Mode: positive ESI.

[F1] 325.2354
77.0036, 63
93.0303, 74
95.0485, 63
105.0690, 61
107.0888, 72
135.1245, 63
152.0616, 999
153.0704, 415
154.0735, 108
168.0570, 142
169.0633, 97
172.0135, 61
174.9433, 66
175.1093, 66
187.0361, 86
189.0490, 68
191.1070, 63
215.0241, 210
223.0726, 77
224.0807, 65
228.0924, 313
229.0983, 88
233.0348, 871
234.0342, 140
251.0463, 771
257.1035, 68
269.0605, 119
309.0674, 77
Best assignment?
No annotation. Retention time: 5.8 min.

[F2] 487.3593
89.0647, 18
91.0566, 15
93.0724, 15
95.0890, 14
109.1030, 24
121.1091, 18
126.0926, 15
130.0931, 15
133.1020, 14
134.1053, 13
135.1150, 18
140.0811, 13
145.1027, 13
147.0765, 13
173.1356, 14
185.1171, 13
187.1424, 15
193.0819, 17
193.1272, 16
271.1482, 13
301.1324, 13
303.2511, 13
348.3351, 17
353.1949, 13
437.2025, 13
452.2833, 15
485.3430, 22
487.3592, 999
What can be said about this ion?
Tentative composition C25H52NaO7+. This ion alone may not settle the call. Retention time: 6.7 min.

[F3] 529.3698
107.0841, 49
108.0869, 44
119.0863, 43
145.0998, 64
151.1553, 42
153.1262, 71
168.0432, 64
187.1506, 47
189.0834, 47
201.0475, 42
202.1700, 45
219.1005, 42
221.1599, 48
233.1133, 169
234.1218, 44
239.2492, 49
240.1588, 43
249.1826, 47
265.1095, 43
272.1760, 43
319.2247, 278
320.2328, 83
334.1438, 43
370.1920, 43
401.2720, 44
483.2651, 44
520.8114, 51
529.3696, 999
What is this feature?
Fragments with one fitting formula: 119.0863 C9H11+. Retention time: 7.1 min.

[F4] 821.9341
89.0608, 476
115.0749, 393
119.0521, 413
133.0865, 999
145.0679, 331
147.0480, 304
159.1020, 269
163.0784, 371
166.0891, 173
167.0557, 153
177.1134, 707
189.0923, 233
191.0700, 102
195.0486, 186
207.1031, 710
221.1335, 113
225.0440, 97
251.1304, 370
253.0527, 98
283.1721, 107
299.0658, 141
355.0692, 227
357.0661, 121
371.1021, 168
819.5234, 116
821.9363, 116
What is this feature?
Fragments with one fitting formula: 159.1020 C8H15O3+, 89.0608 C4H9O2+. Commonly read as 89.0608 (polyethylene glycol unit), though other structures fit. Retention time: 7.4 min.

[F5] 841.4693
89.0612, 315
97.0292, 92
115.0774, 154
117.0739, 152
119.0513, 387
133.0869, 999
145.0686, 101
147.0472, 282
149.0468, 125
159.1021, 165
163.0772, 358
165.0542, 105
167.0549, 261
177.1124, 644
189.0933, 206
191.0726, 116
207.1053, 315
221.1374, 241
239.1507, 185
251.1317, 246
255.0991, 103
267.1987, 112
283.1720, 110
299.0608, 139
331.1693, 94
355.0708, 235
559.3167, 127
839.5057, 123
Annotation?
Fragments with one fitting formula: 159.1021 C8H15O3+, 97.0292 C5H5O2+. Retention time: 7.4 min.

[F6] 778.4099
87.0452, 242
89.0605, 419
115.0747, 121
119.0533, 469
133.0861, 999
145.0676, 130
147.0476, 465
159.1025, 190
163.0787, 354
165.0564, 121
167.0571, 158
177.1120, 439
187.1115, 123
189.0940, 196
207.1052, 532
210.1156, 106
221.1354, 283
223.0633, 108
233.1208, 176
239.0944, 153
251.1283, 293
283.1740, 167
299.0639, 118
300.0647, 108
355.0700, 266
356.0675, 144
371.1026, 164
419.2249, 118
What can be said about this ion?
Fragments with one fitting formula: 159.1025 C8H15O3+, 89.0605 C4H9O2+. Commonly read as 89.0605 (polyethylene glycol unit), though other structures fit. Retention time: 7.5 min.

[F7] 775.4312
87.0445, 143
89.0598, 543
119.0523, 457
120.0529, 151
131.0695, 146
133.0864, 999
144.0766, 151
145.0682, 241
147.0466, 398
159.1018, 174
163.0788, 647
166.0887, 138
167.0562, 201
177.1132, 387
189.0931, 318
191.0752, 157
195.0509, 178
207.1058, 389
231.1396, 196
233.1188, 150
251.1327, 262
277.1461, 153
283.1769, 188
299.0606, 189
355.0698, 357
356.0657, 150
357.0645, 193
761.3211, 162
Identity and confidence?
Fragments with one fitting formula: 89.0598 C4H9O2+, 87.0445 C4H7O2+. Commonly read as 89.0598 (polyethylene glycol unit), though other structures fit. Retention time: 7.5 min.

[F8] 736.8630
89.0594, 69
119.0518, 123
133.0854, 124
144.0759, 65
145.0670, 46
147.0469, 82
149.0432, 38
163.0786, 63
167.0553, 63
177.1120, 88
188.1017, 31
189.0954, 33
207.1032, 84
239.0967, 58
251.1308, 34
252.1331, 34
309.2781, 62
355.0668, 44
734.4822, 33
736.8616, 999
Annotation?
Fragments with one fitting formula: 144.0759 C5H10N3O2+, 89.0594 C4H9O2+. Commonly read as 89.0594 (polyethylene glycol unit), though other structures fit. Retention time: 7.5 min.

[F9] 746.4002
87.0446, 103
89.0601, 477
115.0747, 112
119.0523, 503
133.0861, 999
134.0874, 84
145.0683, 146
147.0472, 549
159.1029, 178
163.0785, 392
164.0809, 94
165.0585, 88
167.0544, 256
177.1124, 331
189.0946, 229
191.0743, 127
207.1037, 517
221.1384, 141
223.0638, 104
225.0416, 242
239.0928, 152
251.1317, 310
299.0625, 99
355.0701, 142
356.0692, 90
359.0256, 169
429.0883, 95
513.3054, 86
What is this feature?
Fragments with one fitting formula: 89.0601 C4H9O2+, 87.0446 C4H7O2+. Commonly read as 89.0601 (polyethylene glycol unit), though other structures fit. Retention time: 8.1 min.

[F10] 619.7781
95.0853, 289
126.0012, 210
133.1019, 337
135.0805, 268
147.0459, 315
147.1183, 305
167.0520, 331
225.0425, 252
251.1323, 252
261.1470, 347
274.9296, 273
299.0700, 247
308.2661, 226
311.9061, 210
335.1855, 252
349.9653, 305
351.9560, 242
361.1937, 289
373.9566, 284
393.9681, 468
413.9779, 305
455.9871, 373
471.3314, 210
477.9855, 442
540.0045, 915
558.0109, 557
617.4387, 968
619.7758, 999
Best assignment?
Fragments with one fitting formula: 95.0853 C7H11+. Retention time: 8.2 min.

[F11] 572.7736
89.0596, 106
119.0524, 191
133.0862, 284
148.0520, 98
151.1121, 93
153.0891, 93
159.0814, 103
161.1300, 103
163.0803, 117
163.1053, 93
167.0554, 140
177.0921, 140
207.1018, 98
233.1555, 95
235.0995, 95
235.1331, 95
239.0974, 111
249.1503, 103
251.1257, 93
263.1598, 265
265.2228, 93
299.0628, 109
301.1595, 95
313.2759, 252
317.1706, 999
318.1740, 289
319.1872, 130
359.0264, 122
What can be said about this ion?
Fragments with one fitting formula: 151.1121 C10H15O+, 89.0596 C4H9O2+. Retention time: 8.2 min.

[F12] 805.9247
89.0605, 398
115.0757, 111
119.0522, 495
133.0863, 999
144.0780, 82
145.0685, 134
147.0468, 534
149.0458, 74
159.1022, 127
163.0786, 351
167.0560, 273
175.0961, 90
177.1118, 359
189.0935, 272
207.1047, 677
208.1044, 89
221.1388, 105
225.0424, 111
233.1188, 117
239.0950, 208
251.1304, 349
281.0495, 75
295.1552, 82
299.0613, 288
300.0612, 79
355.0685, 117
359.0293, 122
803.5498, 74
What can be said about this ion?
Fragments with one fitting formula: 159.1022 C8H15O3+, 115.0757 C6H11O2+, 89.0605 C4H9O2+. Commonly read as 89.0605 (polyethylene glycol unit), though other structures fit. Retention time: 8.5 min.

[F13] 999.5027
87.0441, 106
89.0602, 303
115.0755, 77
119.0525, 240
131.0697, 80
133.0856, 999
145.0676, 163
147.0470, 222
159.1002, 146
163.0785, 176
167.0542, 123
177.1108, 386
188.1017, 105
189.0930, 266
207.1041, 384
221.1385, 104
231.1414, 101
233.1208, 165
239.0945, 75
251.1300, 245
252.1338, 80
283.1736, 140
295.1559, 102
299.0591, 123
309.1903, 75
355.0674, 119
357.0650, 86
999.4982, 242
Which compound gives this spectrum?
Fragments with one fitting formula: 89.0602 C4H9O2+, 87.0441 C4H7O2+. Commonly read as 89.0602 (polyethylene glycol unit), though other structures fit. Retention time: 8.9 min.

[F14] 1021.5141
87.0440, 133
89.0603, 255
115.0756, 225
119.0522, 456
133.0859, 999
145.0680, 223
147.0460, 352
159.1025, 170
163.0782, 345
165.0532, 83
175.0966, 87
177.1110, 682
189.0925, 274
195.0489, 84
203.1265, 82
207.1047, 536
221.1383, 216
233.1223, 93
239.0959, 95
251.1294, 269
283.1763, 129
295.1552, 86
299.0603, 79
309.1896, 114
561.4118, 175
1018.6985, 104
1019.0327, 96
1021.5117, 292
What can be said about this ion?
Fragments with one fitting formula: 159.1025 C8H15O3+, 89.0603 C4H9O2+, 87.0440 C4H7O2+. Commonly read as 89.0603 (polyethylene glycol unit), though other structures fit. Retention time: 8.9 min.

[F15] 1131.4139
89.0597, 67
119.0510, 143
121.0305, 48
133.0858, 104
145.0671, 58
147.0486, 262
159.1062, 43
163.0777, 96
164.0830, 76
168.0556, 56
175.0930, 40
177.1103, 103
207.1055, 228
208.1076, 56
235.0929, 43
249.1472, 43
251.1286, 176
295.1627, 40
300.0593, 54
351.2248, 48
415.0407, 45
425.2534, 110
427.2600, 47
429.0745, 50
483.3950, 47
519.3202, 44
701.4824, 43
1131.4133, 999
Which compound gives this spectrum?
Fragments with one fitting formula: 89.0597 C4H9O2+. Commonly read as 89.0597 (polyethylene glycol unit), though other structures fit. Retention time: 9.2 min.

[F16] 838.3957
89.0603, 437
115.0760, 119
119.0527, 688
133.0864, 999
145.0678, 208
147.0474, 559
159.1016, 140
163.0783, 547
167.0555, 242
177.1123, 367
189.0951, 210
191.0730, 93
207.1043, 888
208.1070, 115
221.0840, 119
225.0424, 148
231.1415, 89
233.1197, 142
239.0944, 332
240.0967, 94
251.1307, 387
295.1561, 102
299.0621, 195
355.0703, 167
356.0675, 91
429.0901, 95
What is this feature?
Fragments with one fitting formula: 115.0760 C6H11O2+, 89.0603 C4H9O2+. Commonly read as 89.0603 (polyethylene glycol unit), though other structures fit. Retention time: 9.4 min.

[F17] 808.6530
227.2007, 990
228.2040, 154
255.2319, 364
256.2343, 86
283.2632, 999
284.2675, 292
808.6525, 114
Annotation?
C44H90NO11+; most likely C44H86O11 as [M+NH4]+. No structure assigned. This scan alone may not settle the call. Retention time: 9.6 min.
Fragment ions: 227.2007 C14H27O2+; 255.2319 C16H31O2+; 283.2632 C18H35O2+; 808.6525 C44H90NO11+ precursor
Candidates for C44H86O11 [M+NH4]+, with the chance of each: CCCCCCCCCCCCCCCC(=O)OCCOCCOCCOCCOCCOCCOCCOCCOC(=O)CCCCCCCCCCC 0.45; CCCCCCCCCCCCCCCCCC(=O)OCCOCCOCCOCCOCCOCCOCCOCCOC(=O)CCCCCCCCC 0.03; other 0.52

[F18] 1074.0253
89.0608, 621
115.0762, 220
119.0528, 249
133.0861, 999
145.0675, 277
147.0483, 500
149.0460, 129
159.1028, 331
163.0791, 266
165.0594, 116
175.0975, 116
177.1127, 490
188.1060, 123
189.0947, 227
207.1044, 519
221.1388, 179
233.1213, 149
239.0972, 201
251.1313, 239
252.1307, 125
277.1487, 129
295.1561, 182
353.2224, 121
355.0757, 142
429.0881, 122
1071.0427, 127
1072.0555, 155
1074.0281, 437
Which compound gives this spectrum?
Fragments with one fitting formula: 115.0762 C6H11O2+. Retention time: 9.7 min.

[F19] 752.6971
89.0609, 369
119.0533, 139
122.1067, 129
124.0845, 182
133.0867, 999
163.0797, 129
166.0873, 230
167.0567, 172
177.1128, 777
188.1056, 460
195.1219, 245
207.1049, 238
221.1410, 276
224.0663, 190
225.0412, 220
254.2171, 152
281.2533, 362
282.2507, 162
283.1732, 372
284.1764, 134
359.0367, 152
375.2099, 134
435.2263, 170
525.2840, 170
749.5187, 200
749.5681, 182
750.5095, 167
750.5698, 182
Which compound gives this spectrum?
Fragments with one fitting formula: 166.0873 C9H12NO2+. Retention time: 9.7 min.

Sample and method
Sample origin: Homo sapiens
Mass spectrometer: maXis
Sample: side: Right; material: face skin swab; extract: methanol 100%; treatment: immunosuppressant therapy after organ transplant; method: reverse phase C18, ESI positive, maXis Impact HD; clinical group: transplant recipients, chronic illness; time: clinic visit
Study: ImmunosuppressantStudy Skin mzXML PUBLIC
